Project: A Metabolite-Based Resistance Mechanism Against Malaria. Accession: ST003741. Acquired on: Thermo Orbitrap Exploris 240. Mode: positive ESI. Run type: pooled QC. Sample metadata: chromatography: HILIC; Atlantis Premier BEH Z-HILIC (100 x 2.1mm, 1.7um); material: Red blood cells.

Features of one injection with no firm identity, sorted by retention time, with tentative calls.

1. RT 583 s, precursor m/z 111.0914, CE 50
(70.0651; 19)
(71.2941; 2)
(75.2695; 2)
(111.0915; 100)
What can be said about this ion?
The ion is C6H11N2+. This scan alone may not settle the call. Estimated probability 0.97.
Peak formulas, by exact mass: 111.0915 precursor; 70.0651 C4H8N+

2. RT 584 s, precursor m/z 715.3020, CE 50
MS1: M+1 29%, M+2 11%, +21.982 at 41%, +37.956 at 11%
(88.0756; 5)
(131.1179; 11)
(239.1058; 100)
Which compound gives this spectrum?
Small ions: 131.1179 C6H15N2O+, 88.0756 C4H10NO+.

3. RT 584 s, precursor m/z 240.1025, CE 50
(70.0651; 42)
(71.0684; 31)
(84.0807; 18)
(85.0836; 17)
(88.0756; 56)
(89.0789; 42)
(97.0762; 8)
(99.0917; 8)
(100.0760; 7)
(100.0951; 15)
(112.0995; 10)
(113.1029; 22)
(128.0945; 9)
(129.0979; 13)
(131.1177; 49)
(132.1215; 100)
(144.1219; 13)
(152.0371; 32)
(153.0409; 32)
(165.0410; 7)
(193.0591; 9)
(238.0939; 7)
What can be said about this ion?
Small ions: 131.1177 C6H15N2O+, 100.0760 C5H10NO+, 99.0917 C5H11N2+, 97.0762 C5H9N2+, 88.0756 C4H10NO+, 84.0807 C5H10N+, 70.0651 C4H8N+. The spectrum may be mixed.

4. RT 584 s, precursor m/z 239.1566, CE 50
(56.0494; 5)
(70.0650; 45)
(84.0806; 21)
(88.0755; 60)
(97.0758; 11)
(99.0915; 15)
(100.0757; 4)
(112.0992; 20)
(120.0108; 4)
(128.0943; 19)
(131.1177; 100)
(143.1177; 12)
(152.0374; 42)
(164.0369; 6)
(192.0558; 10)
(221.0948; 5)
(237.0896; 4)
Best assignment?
Small ions: 99.0915 C5H11N2+, 97.0758 C5H9N2+, 84.0806 C5H10N+, 70.0650 C4H8N+. The spectrum may be mixed.

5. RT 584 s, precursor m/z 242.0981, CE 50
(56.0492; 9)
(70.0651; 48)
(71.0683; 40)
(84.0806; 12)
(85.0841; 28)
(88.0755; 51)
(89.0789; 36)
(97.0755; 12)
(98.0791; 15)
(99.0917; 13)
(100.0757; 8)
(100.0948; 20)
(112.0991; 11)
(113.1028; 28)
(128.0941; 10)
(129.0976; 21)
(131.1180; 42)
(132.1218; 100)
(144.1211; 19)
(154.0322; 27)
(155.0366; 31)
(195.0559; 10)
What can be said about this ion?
Small ions: 100.0757 C5H10NO+, 88.0755 C4H10NO+, 84.0806 C5H10N+, 70.0651 C4H8N+, 56.0492 C3H6N+. The spectrum may be mixed.

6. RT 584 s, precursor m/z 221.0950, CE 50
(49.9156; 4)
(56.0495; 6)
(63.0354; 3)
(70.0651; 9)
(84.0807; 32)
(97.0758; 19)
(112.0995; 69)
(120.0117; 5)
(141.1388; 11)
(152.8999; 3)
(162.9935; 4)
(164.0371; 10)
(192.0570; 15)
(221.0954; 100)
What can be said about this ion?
[M+H-H2O]+ of C8H18N2O4S; best candidate, uncertain: 4-(2-Hydroxyethyl)-1-piperazineethanesulfonic acid, O=S(=O)(O)CCN1CCN(CCO)CC1. Estimated probability 0.66.
Peak formulas, by exact mass: 221.0954 precursor; 164.0371 C5H10NO3S+; 141.1388 C8H17N2+; 120.0117 C3H6NO2S+; 97.0758 C5H9N2+; 84.0807 C5H10N+; 70.0651 C4H8N+; 56.0495 C3H6N+
Ranked candidates: 4-(2-Hydroxyethyl)-1-piperazineethanesulfonic acid, O=S(=O)(O)CCN1CCN(CCO)CC1 as [M+H-H2O]+ (0.66); C=CN1CCN(CCS(=O)(=O)O)CC1 as [M+H]+ (in silico) (0.03); none of these (0.31)

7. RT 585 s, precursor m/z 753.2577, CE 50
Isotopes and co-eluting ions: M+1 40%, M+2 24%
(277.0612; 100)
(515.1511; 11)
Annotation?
Candidate ion formulas, none certain: C29H46N4O17P+ (score 0.10, explains 87%).

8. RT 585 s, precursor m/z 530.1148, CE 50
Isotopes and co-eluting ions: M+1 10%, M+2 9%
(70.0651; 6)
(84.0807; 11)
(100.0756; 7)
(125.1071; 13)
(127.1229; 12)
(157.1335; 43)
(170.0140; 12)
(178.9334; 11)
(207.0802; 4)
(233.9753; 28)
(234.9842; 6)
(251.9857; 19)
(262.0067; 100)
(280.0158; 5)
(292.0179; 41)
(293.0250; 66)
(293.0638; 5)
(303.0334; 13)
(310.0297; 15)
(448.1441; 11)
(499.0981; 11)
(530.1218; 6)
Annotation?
Small ions: 157.1335 C8H17N2O+, 127.1229 C7H15N2+, 125.1071 C7H13N2+, 100.0756 C5H10NO+, 84.0807 C5H10N+, 70.0651 C4H8N+.

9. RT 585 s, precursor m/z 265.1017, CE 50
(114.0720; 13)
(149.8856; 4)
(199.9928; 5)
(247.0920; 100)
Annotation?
Losses from the precursor: H2O to 247.0920. Candidate ion formulas, none certain: C11H22O3PS+ (score 0.19, explains 46%).

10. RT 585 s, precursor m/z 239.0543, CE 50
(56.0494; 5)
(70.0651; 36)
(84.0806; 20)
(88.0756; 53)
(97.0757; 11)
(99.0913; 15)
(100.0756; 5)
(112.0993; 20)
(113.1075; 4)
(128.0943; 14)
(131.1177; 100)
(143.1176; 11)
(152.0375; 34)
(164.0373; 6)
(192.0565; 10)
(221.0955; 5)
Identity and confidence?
Small ions: 88.0756 C4H10NO+. The spectrum may be mixed.

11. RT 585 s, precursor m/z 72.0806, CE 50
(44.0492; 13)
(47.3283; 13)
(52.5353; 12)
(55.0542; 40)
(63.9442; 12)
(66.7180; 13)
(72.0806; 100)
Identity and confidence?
Ion C4H10N+, likely [M+H]+ of C4H9N; structure open. Estimated probability 0.89.
Peak formulas, by exact mass: 72.0806 precursor; 55.0542 C4H7+; 44.0492 C2H6N+
Ranked candidates for C4H9N [M+H]+: Pyrrolidine, C1CCNC1 (0.18); N-methylprop-1-en-2-amine, C=C(C)NC (0.03); none of these (0.79)

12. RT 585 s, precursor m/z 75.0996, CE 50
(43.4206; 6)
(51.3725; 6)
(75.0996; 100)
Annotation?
The ion is C4H12N+. What was isolated is the M+1 isotope of that ion.

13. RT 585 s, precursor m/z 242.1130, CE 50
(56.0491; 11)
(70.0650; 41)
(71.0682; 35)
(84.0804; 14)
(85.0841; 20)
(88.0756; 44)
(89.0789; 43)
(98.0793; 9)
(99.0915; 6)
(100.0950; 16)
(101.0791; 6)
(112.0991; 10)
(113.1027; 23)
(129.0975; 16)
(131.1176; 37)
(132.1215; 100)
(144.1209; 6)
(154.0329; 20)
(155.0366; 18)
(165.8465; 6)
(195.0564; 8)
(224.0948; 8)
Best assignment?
Small ions: 131.1176 C6H15N2O+, 99.0915 C5H11N2+, 88.0756 C4H10NO+, 84.0804 C5H10N+, 70.0650 C4H8N+, 56.0491 C3H6N+. The spectrum may be mixed.

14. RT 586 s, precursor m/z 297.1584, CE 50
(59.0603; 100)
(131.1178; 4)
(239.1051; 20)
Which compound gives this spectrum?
Tentative composition C18H21N2O2+. This scan alone may not settle the call. Estimated probability 0.72.
Peak formulas, by exact mass: 131.1178 C6H15N2O+; 59.0603 C2H7N2+

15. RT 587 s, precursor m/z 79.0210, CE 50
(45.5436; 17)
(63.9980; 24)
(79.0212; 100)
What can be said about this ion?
[M+H]+ of C2H6OS, probably Dimethyl sulfoxide, C[S+](C)[O-]. This scan alone may not settle the call. Estimated probability 0.84. The spectrum may be mixed.
Ranked candidates for C2H6OS [M+H]+: Dimethyl sulfoxide, C[S+](C)[O-] (0.84); none of these (0.16)

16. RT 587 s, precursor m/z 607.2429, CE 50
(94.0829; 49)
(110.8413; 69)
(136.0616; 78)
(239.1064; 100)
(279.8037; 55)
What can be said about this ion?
[M+H]+ of C36H34N2O7; a weak lead is Cc1c(COc2ccc(CN=CC(C(=O)O)C(C)O)c(OCc3cccc(C#N)c3)c2)cccc1-c1ccc2c(c1)OCCO2 or something close to it.

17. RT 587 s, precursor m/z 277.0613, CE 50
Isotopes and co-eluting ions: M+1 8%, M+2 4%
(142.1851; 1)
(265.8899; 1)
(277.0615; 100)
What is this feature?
The ion is C8H18KN2O4S+. This ion alone may not settle the call.

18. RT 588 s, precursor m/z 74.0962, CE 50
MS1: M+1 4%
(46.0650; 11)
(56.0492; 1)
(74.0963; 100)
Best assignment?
The ion is C4H12N+. Likely class: Organonitrogen compounds. Estimated probability 1.00.
Peak formulas, by exact mass: 74.0963 precursor; 46.0650 C2H8N+

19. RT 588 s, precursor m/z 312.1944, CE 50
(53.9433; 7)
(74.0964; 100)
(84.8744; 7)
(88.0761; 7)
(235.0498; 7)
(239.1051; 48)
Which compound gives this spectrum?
Ion C20H26NO2+, likely [M+H]+ of C20H25NO2; structure open. This scan alone may not settle the call. Estimated probability 0.71.
Peak formulas, by exact mass: 88.0761 C4H10NO+; 74.0964 C4H12N+
Ranked candidates for C20H25NO2 [M+H]+: Adiphenine, CCN(CC)CCOC(=O)C(c1ccccc1)c1ccccc1 (0.39); none of these (0.61)

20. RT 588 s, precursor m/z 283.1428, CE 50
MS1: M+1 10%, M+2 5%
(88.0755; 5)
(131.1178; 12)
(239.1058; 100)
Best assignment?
Small ions: 131.1178 C6H15N2O+, 88.0755 C4H10NO+. Candidate ion formulas, none certain: C17H19N2O2+ (score 0.45, explains 96%).

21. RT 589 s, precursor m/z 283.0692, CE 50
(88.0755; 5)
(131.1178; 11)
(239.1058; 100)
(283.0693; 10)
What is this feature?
Small ions: 131.1178 C6H15N2O+, 88.0755 C4H10NO+. The spectrum may be mixed.

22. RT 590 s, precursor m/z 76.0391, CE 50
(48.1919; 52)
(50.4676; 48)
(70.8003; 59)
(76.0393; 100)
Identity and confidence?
Tentative composition C2H6NO2+. This scan alone may not settle the call.
